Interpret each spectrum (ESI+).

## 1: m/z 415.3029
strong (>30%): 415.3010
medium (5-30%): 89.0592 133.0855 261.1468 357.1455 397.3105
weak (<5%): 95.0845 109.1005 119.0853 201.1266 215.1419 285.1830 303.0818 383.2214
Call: Ion C21H44NaO6+, likely [M+Na]+ of C21H44O6; structure open. Another ion of the same compound would help confirm this. (p = 0.79). tR 9.8 min.
Peaks: 95.0845 C7H11+; 109.1005 C8H13+; 119.0853 C9H11+; 415.3010 C21H44NaO6+ precursor

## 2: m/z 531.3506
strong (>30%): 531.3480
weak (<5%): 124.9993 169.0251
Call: Tentative composition C26H52NaO9+. Another ion of the same compound would help confirm this. (p = 0.69). tR 9.8 min.

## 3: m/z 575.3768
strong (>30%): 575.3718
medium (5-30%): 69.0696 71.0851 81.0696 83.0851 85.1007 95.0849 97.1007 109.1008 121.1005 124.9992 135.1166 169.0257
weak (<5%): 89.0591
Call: [M+Na]+ of C28H56O10; probably CCCCCCCCCCCC(=O)OCCOCCOCCOCCOCCOCCOCCOCCO or a near isomer. Class: Fatty Acyls. Another ion of the same compound would help confirm this. (p = 0.70). tR 9.8 min.
Peaks: 69.0696 C5H9+; 71.0851 C5H11+; 81.0696 C6H9+; 83.0851 C6H11+; 85.1007 C6H13+; 89.0591 C4H9O2+; 95.0849 C7H11+; 97.1007 C7H13+; 109.1008 C8H13+; 121.1005 C9H13+; 135.1166 C10H15+; 575.3718 C28H56NaO10+ precursor

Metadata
Source given for the study: environmental samples
Acquired on: LTQ Orbitrap Elite
Material: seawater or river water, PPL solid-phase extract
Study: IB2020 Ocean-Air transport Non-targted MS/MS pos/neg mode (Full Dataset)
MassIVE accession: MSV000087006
